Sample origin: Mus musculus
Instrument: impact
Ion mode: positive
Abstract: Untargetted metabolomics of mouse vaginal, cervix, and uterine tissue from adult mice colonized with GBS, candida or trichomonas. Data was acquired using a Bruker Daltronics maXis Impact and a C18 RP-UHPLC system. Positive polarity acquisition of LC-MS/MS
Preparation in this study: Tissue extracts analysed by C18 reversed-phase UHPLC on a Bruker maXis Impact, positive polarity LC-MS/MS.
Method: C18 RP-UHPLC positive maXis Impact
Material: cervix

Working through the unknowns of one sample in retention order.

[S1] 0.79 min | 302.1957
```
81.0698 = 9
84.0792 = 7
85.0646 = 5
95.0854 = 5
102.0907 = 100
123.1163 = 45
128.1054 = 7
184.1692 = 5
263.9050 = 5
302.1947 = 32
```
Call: [M+H]+ of C15H27NO5; best candidate, uncertain: CC1(C)CC(OC(=O)CCC(=O)O)CC(C)(C)N1CCO. Estimated probability 0.65.
Assigned peaks: 302.1947 C15H28NO5+ precursor | 184.1692 C11H22NO+ | 123.1163 C9H15+ | 102.0907 C5H12NO+ | 95.0854 C7H11+ | 85.0646 C5H9O+ | 81.0698 C6H9+
Candidates for C15H27NO5 [M+H]+, with the chance of each: 65% CC1(C)CC(OC(=O)CCC(=O)O)CC(C)(C)N1CCO | 5% CC1(C)CC(O)CC(C)(C)N1CCOC(=O)CCC(=O)O | 4% CCON1C(C)(C)CC(OC(=O)CCC(=O)O)CC1(C)C | 3% CC(O)N1C(C)(C)CC(OC(=O)CCC(=O)O)CC1(C)C | 23% none of these

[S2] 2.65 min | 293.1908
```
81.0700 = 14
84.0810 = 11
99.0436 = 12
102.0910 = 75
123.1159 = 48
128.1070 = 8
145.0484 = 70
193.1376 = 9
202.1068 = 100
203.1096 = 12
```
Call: Small ions: 128.1070 C7H14NO+, 123.1159 C9H15+, 84.0810 C5H10N+, 81.0700 C6H9+.

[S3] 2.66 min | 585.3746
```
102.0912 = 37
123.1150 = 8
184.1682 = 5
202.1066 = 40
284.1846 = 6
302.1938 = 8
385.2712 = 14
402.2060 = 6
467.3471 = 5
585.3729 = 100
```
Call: Ion C30H53N2O9+, likely [M+H]+ of C30H52N2O9; structure open. Estimated probability 0.72.
Assigned peaks: 585.3729 C30H53N2O9+ precursor | 467.3471 C26H47N2O5+ | 302.1938 C15H28NO5+ | 284.1846 C15H26NO4+ | 202.1066 C9H16NO4+ | 184.1682 C11H22NO+ | 102.0912 C5H12NO+

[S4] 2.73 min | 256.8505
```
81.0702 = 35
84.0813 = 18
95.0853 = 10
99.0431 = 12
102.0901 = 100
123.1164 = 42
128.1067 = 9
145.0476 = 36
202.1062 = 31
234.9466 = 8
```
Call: No confident match or formula.

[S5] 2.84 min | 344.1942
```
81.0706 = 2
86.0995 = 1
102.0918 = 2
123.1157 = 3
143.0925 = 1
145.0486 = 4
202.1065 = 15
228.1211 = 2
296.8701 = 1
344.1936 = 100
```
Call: Tentative composition C17H27N3NaO3+. This ion alone may not settle the call. Estimated probability 0.74.
Assigned peaks: 344.1936 C17H27N3NaO3+ precursor | 202.1065 C10H15N2NaO+• | 123.1157 C9H15+ | 102.0918 C5H12NO+ | 81.0706 C6H9+

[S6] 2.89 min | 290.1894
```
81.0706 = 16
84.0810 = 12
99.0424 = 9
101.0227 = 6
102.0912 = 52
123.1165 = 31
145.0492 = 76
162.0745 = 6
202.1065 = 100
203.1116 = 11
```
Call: Small ions: 123.1165 C9H15+, 102.0912 C5H12NO+, 84.0810 C5H10N+, 81.0706 C6H9+.

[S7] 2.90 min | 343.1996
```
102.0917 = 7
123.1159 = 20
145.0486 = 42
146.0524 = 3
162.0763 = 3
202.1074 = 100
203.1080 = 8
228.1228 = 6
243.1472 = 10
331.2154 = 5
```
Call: Small ions: 123.1159 C9H15+, 102.0917 C5H12NO+.

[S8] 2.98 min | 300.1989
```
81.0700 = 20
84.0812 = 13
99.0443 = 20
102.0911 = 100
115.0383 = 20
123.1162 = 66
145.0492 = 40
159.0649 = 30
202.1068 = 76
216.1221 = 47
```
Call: Probably not a sample metabolite as such: magnesium adduct ion, MgC12H31NO4Na+. Estimated probability 0.56.

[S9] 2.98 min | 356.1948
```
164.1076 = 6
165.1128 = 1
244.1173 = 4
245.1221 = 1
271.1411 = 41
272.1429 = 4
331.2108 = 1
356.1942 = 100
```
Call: Ion C18H27N3NaO3+, likely [M+Na]+ of C18H27N3O3; structure open. This ion alone may not settle the call. Estimated probability 0.85.
Assigned peaks: 356.1942 C18H27N3NaO3+ precursor | 271.1411 C14H20N2NaO2+ (loss of C4H7NO) | 244.1173 C12H17N2NaO2+•

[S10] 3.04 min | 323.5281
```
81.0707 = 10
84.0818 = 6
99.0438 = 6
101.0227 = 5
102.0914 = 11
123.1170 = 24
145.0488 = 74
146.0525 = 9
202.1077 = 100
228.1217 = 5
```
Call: Small ions: 123.1170 C9H15+, 102.0914 C5H12NO+, 101.0227 C4H5O3+.

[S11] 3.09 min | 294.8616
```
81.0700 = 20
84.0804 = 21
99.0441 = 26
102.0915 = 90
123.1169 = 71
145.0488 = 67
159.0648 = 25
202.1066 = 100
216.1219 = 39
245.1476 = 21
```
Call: Small ions: 84.0804 C5H10N+, 81.0700 C6H9+. Possible markers: 84.0804 (lysine or pipecolate immonium).

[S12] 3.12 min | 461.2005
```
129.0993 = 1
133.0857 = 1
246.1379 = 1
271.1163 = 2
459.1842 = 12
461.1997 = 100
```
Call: Small ions: 133.0857 C6H13O3+. Tentative formulas, best first: C19H34NaO11+ (86% of fragment height).

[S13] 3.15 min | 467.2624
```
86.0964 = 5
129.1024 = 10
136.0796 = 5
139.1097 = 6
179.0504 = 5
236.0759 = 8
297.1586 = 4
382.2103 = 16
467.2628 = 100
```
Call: Tentative composition C24H36N4NaO4+. This scan alone may not settle the call. Estimated probability 0.69.
Assigned peaks: 467.2628 C24H36N4NaO4+ precursor | 297.1586 C18H21N2O2+ | 236.0759 C9H13N2NaO4+• | 139.1097 C7H16NaO+ | 129.1024 C6H13N2O+ | 86.0964 C5H12N+
Candidates for C24H36N4O4 [M+Na]+, with the chance of each: 9% CC(C)NC(=O)N1CCC(CC(=O)O)C(CCN2CC3CC(C2)c2cccc(=O)n2C3)C1 | 4% CCCNC(=O)N(C)CC1Oc2ncc(C3=CCCC3)cc2C(=O)N(C(C)CO)CC1C | 87% none of these

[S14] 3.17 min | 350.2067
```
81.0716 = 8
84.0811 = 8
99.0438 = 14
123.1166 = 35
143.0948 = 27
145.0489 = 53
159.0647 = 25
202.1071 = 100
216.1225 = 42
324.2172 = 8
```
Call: Ion C18H28N3O4+, likely [M+H]+ of C18H27N3O4; structure open. This scan alone may not settle the call. Estimated probability 0.72.
Assigned peaks: 216.1225 C10H18NO4+ | 202.1071 C9H16NO4+ | 159.0647 C7H11O4+ | 145.0489 C6H9O4+ | 123.1166 C9H15+ | 99.0438 C5H7O2+ | 84.0811 C5H10N+
Candidates for C18H27N3O4 [M+H]+, with the chance of each: 6% Leu-Ala-Phe, CC(C)CC(N)C(=O)NC(C)C(=O)NC(Cc1ccccc1)C(=O)O | 6% Phe-Ala-Ile, CCC(C)C(NC(=O)C(C)NC(=O)C(N)Cc1ccccc1)C(=O)O | 4% Phe-Ile-Ala, CCC(C)C(NC(=O)C(N)Cc1ccccc1)C(=O)NC(C)C(=O)O | 4% Ala-Phe-Leu, CC(C)CC(NC(=O)C(Cc1ccccc1)NC(=O)C(C)N)C(=O)O | 4% Phe-Leu-Ala, CC(C)CC(NC(=O)C(N)Cc1ccccc1)C(=O)NC(C)C(=O)O | 76% none of these

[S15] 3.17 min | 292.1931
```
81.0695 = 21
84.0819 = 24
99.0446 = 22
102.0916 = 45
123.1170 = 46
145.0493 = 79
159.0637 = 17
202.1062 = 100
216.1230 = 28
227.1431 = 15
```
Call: Small ions: 102.0916 C5H12NO+, 99.0446 C5H7O2+, 81.0695 C6H9+.

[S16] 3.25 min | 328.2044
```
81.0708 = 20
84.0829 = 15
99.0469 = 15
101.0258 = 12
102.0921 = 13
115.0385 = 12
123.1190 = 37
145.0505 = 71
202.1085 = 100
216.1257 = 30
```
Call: Small ions: 115.0385 C5H7O3+.

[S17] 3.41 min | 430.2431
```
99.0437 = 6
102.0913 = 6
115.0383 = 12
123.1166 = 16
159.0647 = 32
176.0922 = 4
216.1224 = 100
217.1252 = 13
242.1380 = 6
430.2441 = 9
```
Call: [M+H]+ of C21H35NO8, probably COC(=O)CCC(=O)OCCN1C(C)(C)CC(OC(=O)CCC(=O)OC)CC1(C)C. Likely class: Carboxylic acids and derivatives. Estimated probability 0.78.
Assigned peaks: 430.2441 C21H36NO8+ precursor | 242.1380 C12H20NO4+ | 216.1224 C10H18NO4+ | 159.0647 C7H11O4+ from *CCOC(=O)CCC(=O)OC | 123.1166 C9H15+ | 115.0383 C5H7O3+ from *C(=O)CCC(=O)OC | 102.0913 C5H12NO+ | 99.0437 C5H7O2+
Candidates for C21H35NO8 [M+H]+, with the chance of each: 78% COC(=O)CCC(=O)OCCN1C(C)(C)CC(OC(=O)CCC(=O)OC)CC1(C)C | 22% none of these

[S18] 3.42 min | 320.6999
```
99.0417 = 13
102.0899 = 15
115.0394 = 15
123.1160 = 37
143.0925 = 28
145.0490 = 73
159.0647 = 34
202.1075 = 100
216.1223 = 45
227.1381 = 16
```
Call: Small ions: 115.0394 C5H7O3+.

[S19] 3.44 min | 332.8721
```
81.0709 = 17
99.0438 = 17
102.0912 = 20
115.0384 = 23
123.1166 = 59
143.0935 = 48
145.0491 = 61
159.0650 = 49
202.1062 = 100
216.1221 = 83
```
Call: Small ions: 123.1166 C9H15+, 115.0384 C5H7O3+, 102.0912 C5H12NO+.

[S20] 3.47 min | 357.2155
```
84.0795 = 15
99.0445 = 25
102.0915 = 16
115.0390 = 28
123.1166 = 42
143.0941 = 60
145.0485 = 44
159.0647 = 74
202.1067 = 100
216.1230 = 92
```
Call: Probably not a sample metabolite as such: magnesium adduct ion, MgC17H34N2O2Cl+. Estimated probability 0.51.

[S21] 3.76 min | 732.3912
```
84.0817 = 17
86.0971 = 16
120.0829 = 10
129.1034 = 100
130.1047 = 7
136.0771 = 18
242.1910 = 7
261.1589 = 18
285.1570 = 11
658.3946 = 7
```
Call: Small ions: 86.0971 C5H12N+. Possible markers: 86.0971 (leucine or isoleucine immonium).

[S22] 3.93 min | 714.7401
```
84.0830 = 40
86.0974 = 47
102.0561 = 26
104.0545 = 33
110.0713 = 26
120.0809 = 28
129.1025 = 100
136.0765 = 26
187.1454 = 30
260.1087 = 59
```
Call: Small ions: 129.1025 C6H13N2O+, 120.0809 C8H10N+. Possible markers: 120.0809 (phenylalanine immonium).

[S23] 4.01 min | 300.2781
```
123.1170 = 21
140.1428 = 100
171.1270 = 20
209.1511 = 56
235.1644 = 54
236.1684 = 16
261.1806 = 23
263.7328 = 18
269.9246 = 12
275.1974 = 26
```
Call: Not annotated.

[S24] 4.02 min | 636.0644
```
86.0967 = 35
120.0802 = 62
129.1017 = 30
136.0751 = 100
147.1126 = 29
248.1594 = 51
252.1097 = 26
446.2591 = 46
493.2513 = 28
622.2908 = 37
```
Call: Small ions: 147.1126 C6H15N2O2+, 120.0802 C8H10N+, 86.0967 C5H12N+. Possible markers: 120.0802 (phenylalanine immonium), 86.0967 (leucine or isoleucine immonium).

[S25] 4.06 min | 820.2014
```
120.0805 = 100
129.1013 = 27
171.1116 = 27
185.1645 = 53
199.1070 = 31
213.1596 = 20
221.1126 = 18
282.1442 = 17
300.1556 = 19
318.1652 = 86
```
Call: Small ions: 120.0805 C8H10N+. Possible markers: 120.0805 (phenylalanine immonium).

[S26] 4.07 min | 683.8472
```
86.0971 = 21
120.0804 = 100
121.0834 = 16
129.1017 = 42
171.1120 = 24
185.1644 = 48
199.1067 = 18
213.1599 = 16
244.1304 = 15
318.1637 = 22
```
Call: Small ions: 120.0804 C8H10N+. Possible markers: 120.0804 (phenylalanine immonium).

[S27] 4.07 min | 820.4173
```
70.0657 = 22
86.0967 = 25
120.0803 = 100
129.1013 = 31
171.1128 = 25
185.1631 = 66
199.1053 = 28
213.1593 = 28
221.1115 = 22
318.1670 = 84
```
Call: Small ions: 120.0803 C8H10N+, 86.0967 C5H12N+, 70.0657 C4H8N+. Possible markers: 120.0803 (phenylalanine immonium), 86.0967 (leucine or isoleucine immonium), 70.0657 (proline immonium).

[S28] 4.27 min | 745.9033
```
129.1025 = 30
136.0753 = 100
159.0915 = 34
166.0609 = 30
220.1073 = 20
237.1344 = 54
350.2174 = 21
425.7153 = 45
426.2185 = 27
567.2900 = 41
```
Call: Small ions: 159.0915 C10H11N2+, 129.1025 C6H13N2O+. Possible markers: 159.0915 (tryptophan immonium).

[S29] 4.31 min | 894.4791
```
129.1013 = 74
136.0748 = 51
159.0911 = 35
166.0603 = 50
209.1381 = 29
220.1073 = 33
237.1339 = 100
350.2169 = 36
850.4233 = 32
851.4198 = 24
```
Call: Small ions: 159.0911 C10H11N2+. Possible markers: 159.0911 (tryptophan immonium).

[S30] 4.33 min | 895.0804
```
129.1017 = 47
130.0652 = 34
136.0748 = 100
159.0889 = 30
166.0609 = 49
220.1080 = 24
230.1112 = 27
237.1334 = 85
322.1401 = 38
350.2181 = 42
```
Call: Small ions: 130.0652 C9H8N+. Possible markers: 130.0652 (indole methylene).

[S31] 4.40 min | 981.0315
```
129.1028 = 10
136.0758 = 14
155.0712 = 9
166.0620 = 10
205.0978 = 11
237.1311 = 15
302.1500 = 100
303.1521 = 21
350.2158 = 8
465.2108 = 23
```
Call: Small ions: 136.0758 C8H10NO+, 129.1028 C6H13N2O+.

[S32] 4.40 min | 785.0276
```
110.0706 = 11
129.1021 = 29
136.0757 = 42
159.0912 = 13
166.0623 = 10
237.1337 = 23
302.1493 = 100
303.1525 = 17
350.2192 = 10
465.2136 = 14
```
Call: Small ions: 159.0912 C10H11N2+, 136.0757 C8H10NO+, 129.1021 C6H13N2O+, 110.0706 C5H8N3+. Possible markers: 136.0757 (tyrosine immonium).

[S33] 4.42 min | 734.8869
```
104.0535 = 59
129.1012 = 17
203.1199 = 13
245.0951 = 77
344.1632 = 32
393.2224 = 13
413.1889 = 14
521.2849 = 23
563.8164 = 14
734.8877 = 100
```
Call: Not annotated.

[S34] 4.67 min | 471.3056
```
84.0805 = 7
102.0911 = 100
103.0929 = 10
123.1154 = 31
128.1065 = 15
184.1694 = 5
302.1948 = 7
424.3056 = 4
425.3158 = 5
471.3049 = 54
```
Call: Ion C24H43N2O7+, likely [M+H]+ of C24H42N2O7; structure open. Estimated probability 0.79.
Assigned peaks: 471.3049 C24H43N2O7+ precursor | 302.1948 C15H28NO5+ | 184.1694 C11H22NO+ | 128.1065 C7H14NO+ | 102.0911 C5H12NO+ | 84.0805 C5H10N+
